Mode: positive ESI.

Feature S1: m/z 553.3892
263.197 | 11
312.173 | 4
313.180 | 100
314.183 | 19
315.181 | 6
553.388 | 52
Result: Ion C30H58NaO5S+, likely [M+Na]+ of C30H58O5S; structure open. Retention time: 13.3 min.
Candidates for C30H58O5S [M+Na]+, with the chance of each: 37% Didodecyl 3,3'-sulphinylbispropionate, CCCCCCCCCCCCOC(=O)CC[S+]([O-])CCC(=O)OCCCCCCCCCCCC; 63% something else

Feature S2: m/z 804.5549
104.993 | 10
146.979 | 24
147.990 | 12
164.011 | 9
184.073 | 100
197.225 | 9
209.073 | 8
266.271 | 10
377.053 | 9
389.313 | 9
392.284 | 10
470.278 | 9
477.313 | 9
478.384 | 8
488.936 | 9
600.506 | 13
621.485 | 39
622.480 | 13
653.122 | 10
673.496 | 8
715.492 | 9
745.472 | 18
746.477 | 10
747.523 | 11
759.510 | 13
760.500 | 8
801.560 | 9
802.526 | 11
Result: Fragment formulas: 747.523 C44H76O7P+, 746.477 C42H69NO8P+, 745.472 C43H70O8P+, 600.506 C35H71NO4P+, 184.073 C5H15NO4P+, 164.011 C4H7NO4P+. Ion C46H79NO8P+, likely [M+H]+ of C46H78NO8P; structure open. Likely class: Glycerophospholipids. Retention time: 13.4 min.

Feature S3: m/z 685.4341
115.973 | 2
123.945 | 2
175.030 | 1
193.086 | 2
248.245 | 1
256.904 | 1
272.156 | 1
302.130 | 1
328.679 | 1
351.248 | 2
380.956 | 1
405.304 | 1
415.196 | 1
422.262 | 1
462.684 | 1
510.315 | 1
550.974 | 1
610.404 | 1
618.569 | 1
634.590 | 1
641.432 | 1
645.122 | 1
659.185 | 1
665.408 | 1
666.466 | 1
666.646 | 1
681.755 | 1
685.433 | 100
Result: Ion formula C42H63NaO4P+; adduct and structure open. This ion alone may not settle the call. Retention time: 14.8 min.

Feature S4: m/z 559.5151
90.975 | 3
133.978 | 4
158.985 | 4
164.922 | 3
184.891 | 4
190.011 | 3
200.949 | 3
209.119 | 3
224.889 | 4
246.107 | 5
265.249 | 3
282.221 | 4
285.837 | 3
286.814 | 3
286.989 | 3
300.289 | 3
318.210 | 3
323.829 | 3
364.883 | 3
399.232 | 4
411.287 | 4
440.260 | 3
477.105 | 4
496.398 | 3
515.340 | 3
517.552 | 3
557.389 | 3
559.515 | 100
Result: Tentative composition C34H68N2NaO2+. This ion alone may not settle the call. Retention time: 14.0 min.

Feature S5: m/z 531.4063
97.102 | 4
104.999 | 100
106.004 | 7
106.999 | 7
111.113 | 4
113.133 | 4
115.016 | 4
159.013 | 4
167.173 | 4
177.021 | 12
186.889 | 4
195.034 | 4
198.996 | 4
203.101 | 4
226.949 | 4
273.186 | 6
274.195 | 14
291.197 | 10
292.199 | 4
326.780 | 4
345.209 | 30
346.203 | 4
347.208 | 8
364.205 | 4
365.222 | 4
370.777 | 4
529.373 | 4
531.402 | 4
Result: [M+H]+ of C30H58O5S; probably CCCCCCCCCCCCOC(=O)CCSCCC(=O)OCCCCCCC(O)CCCCC or a near isomer. Likely class: Carboxylic acids and derivatives. Retention time: 13.3 min.
Candidates for C30H58O5S [M+H]+, with the chance of each: 20% Didodecyl 3,3'-sulphinylbispropionate, CCCCCCCCCCCCOC(=O)CC[S+]([O-])CCC(=O)OCCCCCCCCCCCC; 19% CCCCCCCCCCCCOC(=O)CCSCCC(=O)OCCCCCCC(O)CCCCC; 61% something else

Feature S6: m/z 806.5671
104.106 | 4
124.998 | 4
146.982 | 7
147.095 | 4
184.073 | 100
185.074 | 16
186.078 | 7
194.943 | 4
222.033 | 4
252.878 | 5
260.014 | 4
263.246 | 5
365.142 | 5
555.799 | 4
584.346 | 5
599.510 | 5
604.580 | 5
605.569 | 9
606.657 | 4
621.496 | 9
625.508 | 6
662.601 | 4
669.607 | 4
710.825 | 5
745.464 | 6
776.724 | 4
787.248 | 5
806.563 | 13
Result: Fragment formulas: 599.510 C36H72O4P+, 184.073 C5H15NO4P+, 146.982 C4H4O4P+. Ion C46H81NO8P+, likely [M+H]+ of C46H80NO8P; structure open. Likely class: Glycerophospholipids. Retention time: 13.2 min.

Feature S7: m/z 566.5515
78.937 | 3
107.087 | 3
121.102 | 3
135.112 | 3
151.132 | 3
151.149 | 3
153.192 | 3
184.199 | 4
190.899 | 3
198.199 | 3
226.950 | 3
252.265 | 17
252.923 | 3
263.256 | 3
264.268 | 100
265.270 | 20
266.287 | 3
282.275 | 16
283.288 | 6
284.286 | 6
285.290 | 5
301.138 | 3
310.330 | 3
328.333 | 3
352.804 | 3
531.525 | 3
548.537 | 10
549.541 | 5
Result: Mass differences fit H2O to 548.537. Probably Cer 36:1;O2, C36H71NO3, as [M+H]+. This scan alone may not settle the call. Retention time: 14.1 min.

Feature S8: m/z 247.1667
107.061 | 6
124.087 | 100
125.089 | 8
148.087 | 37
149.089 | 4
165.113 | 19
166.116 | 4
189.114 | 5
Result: Fragment formulas: 189.114 C10H13N4+, 165.113 C8H13N4+, 148.087 C8H10N3+, 124.087 C6H10N3+, 107.061 C6H7N2+. Tentative composition C12H19N6+. Retention time: 16.3 min.

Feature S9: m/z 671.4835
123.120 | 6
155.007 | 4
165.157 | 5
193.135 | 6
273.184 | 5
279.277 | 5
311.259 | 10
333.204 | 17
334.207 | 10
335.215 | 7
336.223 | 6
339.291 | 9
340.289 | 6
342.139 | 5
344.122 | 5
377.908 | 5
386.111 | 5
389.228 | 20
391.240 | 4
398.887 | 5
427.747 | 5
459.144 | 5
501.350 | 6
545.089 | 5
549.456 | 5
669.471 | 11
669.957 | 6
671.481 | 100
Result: Fragments: 501.350 C29H50NaO5+, 311.259 C19H35O3+, 273.184 C18H25O2+. Tentative composition C39H68NaO7+. Retention time: 13.3 min.

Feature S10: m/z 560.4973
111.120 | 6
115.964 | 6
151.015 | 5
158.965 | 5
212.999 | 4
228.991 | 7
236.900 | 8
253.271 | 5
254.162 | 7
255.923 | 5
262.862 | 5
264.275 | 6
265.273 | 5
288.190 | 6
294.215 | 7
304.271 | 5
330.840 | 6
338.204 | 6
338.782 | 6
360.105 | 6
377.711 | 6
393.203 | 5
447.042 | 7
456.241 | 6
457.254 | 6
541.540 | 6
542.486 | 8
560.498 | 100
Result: Mass differences fit H2O to 542.486. Ion formula C34H67NNaO3+; adduct and structure open. This ion alone may not settle the call. Retention time: 13.7 min.

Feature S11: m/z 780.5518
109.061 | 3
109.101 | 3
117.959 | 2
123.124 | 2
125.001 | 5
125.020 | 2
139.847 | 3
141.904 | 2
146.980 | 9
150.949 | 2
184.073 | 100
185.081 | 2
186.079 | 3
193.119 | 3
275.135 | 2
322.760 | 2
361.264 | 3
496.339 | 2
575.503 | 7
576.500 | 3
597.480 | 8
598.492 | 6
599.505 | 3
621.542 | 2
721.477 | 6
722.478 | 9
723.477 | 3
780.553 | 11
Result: Peaks explained: 722.478 C40H69NO8P+, 721.477 C41H70O8P+, 184.073 C5H15NO4P+. Probably PC 36:5, C44H78NO8P, as [M+H]+. Retention time: 13.6 min.

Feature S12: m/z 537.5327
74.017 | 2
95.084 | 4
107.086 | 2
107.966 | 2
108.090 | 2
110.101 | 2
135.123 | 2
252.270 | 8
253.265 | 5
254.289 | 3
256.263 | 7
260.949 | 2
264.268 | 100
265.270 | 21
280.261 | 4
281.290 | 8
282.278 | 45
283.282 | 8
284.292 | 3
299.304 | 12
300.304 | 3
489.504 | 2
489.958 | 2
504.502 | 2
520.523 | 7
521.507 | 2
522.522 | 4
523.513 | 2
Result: Assigned ions: 299.304 C18H39N2O+, 282.278 C18H36NO+, 264.268 C18H34N+. [M+H]+ of C34H68N2O2; a weak lead is N-(1-amino-3-hydroxyoctadec-4-en-2-yl)hexadecanamide, CCCCCCCCCCCCCC=CC(O)C(CN)NC(=O)CCCCCCCCCCCCCCC or something close to it. Retention time: 14.0 min.
Candidates for C34H68N2O2 [M+H]+, with the chance of each: 57% N-(1-amino-3-hydroxyoctadec-4-en-2-yl)hexadecanamide, CCCCCCCCCCCCCC=CC(O)C(CN)NC(=O)CCCCCCCCCCCCCCC; 43% something else

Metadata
Sample origin: Mus musculus
Mass spectrometer: maXis
Preparation in this study: Aqueous and organic extraction fractions; LC-MS on a Bruker maXis QTOF.
Extract: aqueous
Project: Mouse dataset
